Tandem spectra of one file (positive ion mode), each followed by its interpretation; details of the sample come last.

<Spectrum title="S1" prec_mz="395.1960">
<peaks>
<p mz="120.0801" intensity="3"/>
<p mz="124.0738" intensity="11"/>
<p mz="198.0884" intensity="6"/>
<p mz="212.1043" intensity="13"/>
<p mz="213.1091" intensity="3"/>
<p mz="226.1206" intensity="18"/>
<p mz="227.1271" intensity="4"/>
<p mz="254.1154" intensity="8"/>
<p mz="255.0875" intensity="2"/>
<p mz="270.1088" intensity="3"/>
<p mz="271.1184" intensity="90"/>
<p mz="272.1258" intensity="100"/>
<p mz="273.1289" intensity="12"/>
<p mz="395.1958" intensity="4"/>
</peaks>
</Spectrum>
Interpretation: Ion formula probably C23H27N2O4+. A better scan would help confirm this. (p = 0.79). Retention time: 282 s.

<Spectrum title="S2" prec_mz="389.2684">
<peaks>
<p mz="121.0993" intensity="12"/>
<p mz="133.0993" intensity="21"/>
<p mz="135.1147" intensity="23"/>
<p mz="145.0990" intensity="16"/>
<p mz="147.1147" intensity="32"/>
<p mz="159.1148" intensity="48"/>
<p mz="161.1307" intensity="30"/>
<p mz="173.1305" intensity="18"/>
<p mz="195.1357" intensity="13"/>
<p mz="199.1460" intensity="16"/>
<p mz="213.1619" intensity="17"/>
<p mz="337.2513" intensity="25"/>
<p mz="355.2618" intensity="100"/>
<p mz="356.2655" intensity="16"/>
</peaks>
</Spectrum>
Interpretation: Fragment formulas: 161.1307 C12H17+, 159.1148 C12H15+, 147.1147 C11H15+. Ion formula C24H37O4+; adduct and structure open. Likely class: Steroids and steroid derivatives. (p = 0.99). Retention time: 286 s.

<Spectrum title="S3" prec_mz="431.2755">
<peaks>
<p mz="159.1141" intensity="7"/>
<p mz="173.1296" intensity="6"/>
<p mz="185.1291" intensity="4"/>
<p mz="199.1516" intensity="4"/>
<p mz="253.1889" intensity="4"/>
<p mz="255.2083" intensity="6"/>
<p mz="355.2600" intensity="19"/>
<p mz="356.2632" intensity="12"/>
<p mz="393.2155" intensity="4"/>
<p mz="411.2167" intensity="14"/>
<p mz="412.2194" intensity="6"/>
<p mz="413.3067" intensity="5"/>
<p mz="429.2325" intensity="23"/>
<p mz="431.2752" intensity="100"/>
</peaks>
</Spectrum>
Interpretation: Ion formula C24H40NaO5+; adduct and structure open. (p = 0.99). Retention time: 299 s.

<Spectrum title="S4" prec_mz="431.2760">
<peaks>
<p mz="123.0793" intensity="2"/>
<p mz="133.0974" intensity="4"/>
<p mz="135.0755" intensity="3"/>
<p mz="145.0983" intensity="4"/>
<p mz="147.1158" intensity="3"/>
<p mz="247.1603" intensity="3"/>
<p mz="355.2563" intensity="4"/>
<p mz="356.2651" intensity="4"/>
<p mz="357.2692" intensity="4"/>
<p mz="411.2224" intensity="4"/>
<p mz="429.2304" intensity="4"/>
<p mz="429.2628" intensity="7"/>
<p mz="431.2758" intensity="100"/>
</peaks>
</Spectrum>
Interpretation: Assigned ions: 357.2692 C22H38NaO2+, 147.1158 C11H15+, 135.0755 C7H12NaO+, 123.0793 C8H11O+. Ion formula probably C24H40NaO5+. (p = 0.79). Retention time: 313 s.

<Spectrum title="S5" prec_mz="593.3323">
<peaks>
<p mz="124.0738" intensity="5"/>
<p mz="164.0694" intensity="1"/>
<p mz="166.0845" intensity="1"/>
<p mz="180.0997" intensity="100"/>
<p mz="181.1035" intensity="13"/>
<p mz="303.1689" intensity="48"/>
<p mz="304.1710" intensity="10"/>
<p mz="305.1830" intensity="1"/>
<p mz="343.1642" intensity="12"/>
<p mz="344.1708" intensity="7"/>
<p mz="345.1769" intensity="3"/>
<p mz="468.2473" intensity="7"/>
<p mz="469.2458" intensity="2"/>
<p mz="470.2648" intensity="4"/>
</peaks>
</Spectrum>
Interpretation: Assigned ions: 344.1708 C22H22N3O+, 180.0997 C10H14NO2+, 124.0738 C7H10NO+. [M+H]+ of C33H44N4O6; best candidate, uncertain: Urobilinogen, CCC1=C(C)C(Cc2[nH]c(Cc3[nH]c(CC4NC(=O)C(C)=C4CC)c(C)c3CCC(=O)O)c(CCC(=O)O)c2C)NC1=O. Likely class: Tetrapyrroles and derivatives. (p = 0.65). Retention time: 319 s.
Structure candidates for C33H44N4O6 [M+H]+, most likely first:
- Urobilinogen, CCC1=C(C)C(Cc2[nH]c(Cc3[nH]c(CC4NC(=O)C(C)=C4CC)c(C)c3CCC(=O)O)c(CCC(=O)O)c2C)NC1=O: 0.65
- CCC1=C(C)C(Cc2[nH]c(Cc3[nH]c(CC4NC(=O)C(CC)=C4C)c(C)c3CCC(=O)O)c(CCC(=O)O)c2C)NC1=O: 0.06
- none of these: 0.29

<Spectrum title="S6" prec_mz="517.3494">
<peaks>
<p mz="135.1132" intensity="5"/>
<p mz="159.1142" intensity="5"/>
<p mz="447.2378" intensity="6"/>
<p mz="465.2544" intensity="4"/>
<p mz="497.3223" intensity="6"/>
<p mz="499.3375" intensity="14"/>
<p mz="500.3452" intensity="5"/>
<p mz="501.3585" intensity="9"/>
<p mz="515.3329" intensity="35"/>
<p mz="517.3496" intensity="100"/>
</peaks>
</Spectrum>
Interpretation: Neutral losses: H2O to 499.3375. Ion formula probably C29H50NaO6+. Retention time: 343 s.

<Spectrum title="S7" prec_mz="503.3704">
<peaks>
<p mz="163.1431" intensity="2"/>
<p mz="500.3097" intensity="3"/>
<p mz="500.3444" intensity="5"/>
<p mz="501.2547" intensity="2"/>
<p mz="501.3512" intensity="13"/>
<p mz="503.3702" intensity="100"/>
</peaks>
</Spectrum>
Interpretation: Ion formula probably C31H51O5+. A better scan would help confirm this. Retention time: 346 s.

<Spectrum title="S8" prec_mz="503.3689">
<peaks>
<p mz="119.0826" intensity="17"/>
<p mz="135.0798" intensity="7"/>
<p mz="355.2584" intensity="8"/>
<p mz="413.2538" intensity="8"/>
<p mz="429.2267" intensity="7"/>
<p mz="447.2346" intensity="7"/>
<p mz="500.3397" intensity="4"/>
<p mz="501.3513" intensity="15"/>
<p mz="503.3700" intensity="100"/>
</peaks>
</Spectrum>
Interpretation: Ion formula probably C31H51O5+. A better scan would help confirm this. Retention time: 348 s.

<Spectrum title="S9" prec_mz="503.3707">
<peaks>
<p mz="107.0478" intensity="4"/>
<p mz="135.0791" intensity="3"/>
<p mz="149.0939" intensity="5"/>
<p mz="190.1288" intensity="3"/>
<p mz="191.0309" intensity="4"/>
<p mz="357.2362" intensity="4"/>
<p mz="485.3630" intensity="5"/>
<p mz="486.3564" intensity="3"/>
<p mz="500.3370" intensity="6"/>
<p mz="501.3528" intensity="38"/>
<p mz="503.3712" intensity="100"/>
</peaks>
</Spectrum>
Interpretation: Ion formula probably C31H51O5+. A better scan would help confirm this. Retention time: 352 s.

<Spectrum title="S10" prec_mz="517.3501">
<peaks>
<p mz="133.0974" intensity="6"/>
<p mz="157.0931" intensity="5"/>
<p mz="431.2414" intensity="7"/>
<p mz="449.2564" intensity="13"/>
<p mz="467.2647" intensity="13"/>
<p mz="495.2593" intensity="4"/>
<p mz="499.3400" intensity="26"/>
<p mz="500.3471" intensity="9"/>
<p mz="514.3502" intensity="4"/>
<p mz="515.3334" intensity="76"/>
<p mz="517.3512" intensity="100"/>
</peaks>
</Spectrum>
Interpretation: Candidate ion formulas, none certain: C31H49O6+ 0.89. If right, neutral C31H48O6, [M+H]+. Assuming C31H49O6+: peaks explained: 499.3400 C31H47O5+, 431.2414 C25H35O6+. Retention time: 354 s.

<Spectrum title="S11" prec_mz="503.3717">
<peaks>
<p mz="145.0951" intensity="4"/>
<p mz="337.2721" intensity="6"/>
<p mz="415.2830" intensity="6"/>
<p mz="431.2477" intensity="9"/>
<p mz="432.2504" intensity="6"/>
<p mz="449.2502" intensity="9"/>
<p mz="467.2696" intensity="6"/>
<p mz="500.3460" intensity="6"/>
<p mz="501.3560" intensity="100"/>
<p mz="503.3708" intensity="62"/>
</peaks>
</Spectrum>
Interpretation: Ion formula probably C31H51O5+. A better scan would help confirm this. Retention time: 358 s.

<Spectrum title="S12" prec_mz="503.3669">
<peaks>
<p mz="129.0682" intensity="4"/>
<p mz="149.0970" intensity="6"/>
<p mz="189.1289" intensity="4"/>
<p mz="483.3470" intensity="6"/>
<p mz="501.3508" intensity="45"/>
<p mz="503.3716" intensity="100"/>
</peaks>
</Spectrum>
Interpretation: Ion formula probably C31H51O5+. A better scan would help confirm this. Retention time: 367 s.

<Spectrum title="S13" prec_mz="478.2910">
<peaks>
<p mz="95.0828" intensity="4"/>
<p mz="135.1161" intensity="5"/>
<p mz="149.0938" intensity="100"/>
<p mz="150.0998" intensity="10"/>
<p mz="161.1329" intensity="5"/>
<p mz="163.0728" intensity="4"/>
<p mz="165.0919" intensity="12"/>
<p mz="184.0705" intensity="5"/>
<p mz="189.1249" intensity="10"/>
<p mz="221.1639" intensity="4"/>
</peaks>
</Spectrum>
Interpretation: Ion formula probably C23H45NO7P+. Likely class: Glycerophospholipids. A better scan would help confirm this. (p = 0.79). Retention time: 371 s.

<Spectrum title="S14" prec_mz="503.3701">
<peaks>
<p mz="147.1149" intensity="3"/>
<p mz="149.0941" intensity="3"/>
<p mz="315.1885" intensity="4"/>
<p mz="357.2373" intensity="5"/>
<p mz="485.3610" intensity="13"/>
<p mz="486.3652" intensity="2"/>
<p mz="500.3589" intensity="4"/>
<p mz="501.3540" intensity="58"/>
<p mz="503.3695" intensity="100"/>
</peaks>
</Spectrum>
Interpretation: Ion formula probably C31H51O5+. A better scan would help confirm this. Retention time: 378 s.

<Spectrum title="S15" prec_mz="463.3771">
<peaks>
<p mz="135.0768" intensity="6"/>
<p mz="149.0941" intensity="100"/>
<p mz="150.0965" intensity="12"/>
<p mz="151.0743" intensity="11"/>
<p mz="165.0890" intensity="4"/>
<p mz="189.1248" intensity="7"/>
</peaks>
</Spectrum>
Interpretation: Main product ions: 189.1248 C13H17O+, 151.0743 C9H11O2+, 149.0941 C10H13O+. Ion formula probably C29H51O4+. Likely class: Prenol lipids. (p = 0.83). Retention time: 379 s.

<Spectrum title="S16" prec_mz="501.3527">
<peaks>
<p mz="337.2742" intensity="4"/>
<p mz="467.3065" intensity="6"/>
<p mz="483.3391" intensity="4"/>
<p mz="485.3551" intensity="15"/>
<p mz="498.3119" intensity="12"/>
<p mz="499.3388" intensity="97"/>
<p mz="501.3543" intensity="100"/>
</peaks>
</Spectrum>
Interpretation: Ion formula probably C29H50NaO5+. A better scan would help confirm this. Retention time: 392 s.

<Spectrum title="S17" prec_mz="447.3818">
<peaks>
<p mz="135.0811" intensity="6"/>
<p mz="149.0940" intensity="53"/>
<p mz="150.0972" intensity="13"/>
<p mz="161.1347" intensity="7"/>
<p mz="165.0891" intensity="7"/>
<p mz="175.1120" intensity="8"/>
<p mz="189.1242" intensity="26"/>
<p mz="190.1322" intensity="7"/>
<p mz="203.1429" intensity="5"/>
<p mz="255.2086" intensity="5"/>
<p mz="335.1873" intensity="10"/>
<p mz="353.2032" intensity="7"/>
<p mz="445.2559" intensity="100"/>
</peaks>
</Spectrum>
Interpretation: Main product ions: 203.1429 C14H19O+, 189.1242 C13H17O+, 165.0891 C10H13O2+, 149.0940 C10H13O+. Ion C29H51O3+, likely [M+H]+ of C29H50O3; structure open. Much of the strong signal is not assigned to this ion. Retention time: 393 s.

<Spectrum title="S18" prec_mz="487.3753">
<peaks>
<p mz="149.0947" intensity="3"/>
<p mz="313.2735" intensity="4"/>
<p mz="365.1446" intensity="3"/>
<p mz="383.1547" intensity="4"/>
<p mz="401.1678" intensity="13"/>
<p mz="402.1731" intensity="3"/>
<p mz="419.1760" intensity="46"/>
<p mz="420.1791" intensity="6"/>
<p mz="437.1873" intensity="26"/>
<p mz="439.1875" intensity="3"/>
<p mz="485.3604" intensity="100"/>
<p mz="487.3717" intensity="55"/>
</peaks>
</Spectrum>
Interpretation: Ion formula probably C29H52NaO4+. This ion alone may not settle the call. Retention time: 401 s.

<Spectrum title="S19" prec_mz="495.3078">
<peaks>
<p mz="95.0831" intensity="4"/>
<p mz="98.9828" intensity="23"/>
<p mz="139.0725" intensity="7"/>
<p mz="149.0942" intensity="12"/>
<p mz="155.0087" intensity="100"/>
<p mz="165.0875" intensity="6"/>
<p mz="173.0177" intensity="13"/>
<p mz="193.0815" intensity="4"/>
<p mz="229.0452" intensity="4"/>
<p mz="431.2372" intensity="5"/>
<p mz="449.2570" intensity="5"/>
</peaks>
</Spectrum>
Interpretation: Peaks explained: 173.0177 C3H10O6P+, 155.0087 C3H8O5P+, 149.0942 C10H13O+, 139.0725 C8H11O2+, 98.9828 H4O4P+. Ion C24H48O8P+, likely [M+H]+ of C24H47O8P; structure open. Likely class: Glycerophospholipids. (p = 0.95). Retention time: 424 s.

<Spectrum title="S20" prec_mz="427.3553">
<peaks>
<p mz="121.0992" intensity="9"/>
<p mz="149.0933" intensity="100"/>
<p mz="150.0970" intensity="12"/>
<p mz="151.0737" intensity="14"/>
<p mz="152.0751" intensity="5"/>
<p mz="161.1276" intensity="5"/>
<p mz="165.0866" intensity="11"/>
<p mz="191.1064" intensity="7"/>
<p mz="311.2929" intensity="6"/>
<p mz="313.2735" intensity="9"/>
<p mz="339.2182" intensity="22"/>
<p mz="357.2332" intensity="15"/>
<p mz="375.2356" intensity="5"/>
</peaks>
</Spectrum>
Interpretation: Ion formula C29H47O2+; adduct and structure open. Likely class: Prenol lipids. A better scan would help confirm this. (p = 0.97). Retention time: 432 s.
Structure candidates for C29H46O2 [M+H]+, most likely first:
- CC(C)=CCCC(C)=CCCC(C)CCCC1(C)CCc2c(C)c(O)c(C)c(C)c2O1: 0.36
- CC(C)=CCCC(C)=CCCC(C)=CCCC(C)CCc1c(C)c(O)c(C)c(C)c1O: 0.12
- none of these: 0.52

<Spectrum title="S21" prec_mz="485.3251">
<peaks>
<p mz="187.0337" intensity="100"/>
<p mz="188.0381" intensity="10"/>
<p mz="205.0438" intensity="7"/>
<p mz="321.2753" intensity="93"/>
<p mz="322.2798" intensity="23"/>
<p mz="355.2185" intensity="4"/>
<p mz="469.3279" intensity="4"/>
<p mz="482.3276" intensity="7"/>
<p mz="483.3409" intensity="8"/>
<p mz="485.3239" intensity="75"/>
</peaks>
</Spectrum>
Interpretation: Assigned ions: 205.0438 C9H10NaO4+, 187.0337 C9H8NaO3+. Ion formula probably C28H46NaO5+. (p = 0.63). Retention time: 444 s.

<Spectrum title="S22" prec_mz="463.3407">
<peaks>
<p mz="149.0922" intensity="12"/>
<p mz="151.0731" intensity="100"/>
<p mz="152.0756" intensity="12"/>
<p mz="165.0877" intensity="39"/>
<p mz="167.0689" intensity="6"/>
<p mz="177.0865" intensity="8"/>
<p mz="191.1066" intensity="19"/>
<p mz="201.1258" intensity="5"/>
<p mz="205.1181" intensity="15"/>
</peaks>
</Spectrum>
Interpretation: Ion formula C28H47O5+; adduct and structure open. A better scan would help confirm this. (p = 0.95). Retention time: 451 s.

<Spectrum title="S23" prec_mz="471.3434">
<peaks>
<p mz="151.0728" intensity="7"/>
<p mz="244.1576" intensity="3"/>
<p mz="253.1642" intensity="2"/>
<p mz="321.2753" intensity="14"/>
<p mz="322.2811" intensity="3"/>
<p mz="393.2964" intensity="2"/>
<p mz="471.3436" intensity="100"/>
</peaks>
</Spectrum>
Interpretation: Neutral losses: C6H6 to 393.2964. Ion formula probably C28H48NaO4+. A better scan would help confirm this. (p = 0.80). Retention time: 464 s.

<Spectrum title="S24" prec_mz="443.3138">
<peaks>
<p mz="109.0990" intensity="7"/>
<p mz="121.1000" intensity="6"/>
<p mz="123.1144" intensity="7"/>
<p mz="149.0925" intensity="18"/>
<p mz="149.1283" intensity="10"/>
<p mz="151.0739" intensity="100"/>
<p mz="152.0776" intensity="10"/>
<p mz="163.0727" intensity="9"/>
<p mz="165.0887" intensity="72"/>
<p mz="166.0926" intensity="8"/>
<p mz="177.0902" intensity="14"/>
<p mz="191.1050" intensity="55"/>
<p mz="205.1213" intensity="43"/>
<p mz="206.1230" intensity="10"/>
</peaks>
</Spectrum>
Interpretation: Peaks explained: 205.1213 C13H17O2+, 191.1050 C12H15O2+, 177.0902 C11H13O2+, 165.0887 C10H13O2+, 163.0727 C10H11O2+, 151.0739 C9H11O2+. [M+H]+ of C28H42O4; a weak lead is CC(=CCCC1(C)CCc2c(C)c(O)cc(C)c2O1)CCC=C(C)CCCC(C)C(=O)O or something close to it. Likely class: Prenol lipids. (p = 0.51). Retention time: 471 s.
Structure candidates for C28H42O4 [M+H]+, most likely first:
- CC(=CCCC1(C)CCc2c(C)c(O)cc(C)c2O1)CCC=C(C)CCCC(C)C(=O)O: 0.08
- COc1cc(C)c2c(c1)CCC(C)(CCC=C(C)CCC=C(C)CCCC(C)C(=O)O)O2: 0.08
- CC(=CCCC1(C)CCc2cc(O)c(C)c(C)c2O1)CCC=C(C)CCCC(C)C(=O)O (in silico): 0.07
- COC(=O)C(C)CCCC(C)=CCCC(C)=CCCC1(C)CCc2cc(O)cc(C)c2O1: 0.04
- none of these: 0.73

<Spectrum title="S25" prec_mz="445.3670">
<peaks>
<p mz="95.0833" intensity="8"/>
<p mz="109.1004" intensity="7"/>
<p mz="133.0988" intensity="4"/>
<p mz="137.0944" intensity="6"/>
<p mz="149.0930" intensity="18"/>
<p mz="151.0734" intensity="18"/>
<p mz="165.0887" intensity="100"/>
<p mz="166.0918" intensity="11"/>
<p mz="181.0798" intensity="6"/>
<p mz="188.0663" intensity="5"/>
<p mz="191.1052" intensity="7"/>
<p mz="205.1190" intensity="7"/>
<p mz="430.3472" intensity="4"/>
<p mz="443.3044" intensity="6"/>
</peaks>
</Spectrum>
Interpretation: Assigned ions: 191.1052 C12H15O2+, 165.0887 C10H13O2+, 151.0734 C9H11O2+, 149.0930 C10H13O+, 109.1004 C8H13+, 95.0833 C7H11+. Ion C29H49O3+, likely [M+H]+ of C29H48O3; structure open. Likely class: Prenol lipids. (p = 0.87). Retention time: 485 s.
Structure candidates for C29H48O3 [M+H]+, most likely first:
- Cc1c(C)c2c(c(C)c1O)CCC(C)(CCCC(C)CCCC(C)CCCC(C)C=O)O2 (in silico): 0.09
- Cc1c(C)c2c(c(C)c1O)CCC(C)(CCCC(C)CCCC(C)CCCC1(C)CO1)O2 (in silico): 0.04
- Cc1c(C)c2c(c(C)c1O)CC(=O)C(C)(CCCC(C)CCCC(C)CCCC(C)C)O2: 0.03
- none of these: 0.84

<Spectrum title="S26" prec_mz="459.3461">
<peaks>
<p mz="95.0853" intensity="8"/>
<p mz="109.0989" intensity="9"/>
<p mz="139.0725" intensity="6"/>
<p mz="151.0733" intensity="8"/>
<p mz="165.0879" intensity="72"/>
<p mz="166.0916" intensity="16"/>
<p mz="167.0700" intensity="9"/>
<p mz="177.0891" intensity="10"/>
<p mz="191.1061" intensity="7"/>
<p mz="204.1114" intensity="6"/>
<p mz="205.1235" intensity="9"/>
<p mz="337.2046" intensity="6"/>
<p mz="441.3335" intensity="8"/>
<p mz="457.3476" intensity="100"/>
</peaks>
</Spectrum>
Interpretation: Ion formula C29H47O4+; adduct and structure open. A better scan would help confirm this. Much of the strong signal is not assigned to this ion. Retention time: 487 s.

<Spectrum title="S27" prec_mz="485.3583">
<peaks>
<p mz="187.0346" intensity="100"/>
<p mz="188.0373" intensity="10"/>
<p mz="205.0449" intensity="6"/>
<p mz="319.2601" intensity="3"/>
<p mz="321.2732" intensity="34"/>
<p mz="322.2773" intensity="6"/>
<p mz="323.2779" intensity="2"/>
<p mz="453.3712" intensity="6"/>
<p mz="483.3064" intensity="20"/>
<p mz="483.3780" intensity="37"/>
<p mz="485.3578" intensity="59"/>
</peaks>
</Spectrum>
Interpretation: Ion C29H50NaO4+, likely [M+Na]+ of C29H50O4; structure open. This ion alone may not settle the call. (p = 0.80). Retention time: 489 s.

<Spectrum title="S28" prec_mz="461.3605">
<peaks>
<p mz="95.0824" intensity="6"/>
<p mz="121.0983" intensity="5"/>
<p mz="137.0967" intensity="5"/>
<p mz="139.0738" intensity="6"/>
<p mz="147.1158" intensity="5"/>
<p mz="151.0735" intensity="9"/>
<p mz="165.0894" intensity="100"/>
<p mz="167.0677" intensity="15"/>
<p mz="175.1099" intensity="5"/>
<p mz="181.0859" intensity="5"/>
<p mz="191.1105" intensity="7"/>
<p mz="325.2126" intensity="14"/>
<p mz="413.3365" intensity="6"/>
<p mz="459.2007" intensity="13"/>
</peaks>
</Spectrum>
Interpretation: Fragments: 413.3365 C28H45O2+, 175.1099 C12H15O+, 167.0677 C9H11O3+, 165.0894 C10H13O2+, 151.0735 C9H11O2+, 139.0738 C8H11O2+. Ion formula probably C29H49O4+. (p = 0.66). Retention time: 491 s.
Structure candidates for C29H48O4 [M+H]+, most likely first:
- 13'-carboxy-alpha-tocopherol, Cc1c(C)c2c(c(C)c1O)CCC(C)(CCCC(C)CCCC(C)CCCC(C)C(=O)O)O2: 0.29
- none of these: 0.71

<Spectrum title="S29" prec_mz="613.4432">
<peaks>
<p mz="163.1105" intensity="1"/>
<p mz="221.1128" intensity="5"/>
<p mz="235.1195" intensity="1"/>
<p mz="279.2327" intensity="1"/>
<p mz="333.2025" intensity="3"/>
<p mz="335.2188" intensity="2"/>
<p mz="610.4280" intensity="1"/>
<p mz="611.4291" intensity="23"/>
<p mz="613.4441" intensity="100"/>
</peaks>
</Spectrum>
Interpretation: Assigned ions: 333.2025 C20H29O4+, 221.1128 C13H17O3+. Ion formula probably C38H61O6+. Retention time: 514 s.

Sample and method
Organism or sample type: Mus musculus
Instrument: impact
Study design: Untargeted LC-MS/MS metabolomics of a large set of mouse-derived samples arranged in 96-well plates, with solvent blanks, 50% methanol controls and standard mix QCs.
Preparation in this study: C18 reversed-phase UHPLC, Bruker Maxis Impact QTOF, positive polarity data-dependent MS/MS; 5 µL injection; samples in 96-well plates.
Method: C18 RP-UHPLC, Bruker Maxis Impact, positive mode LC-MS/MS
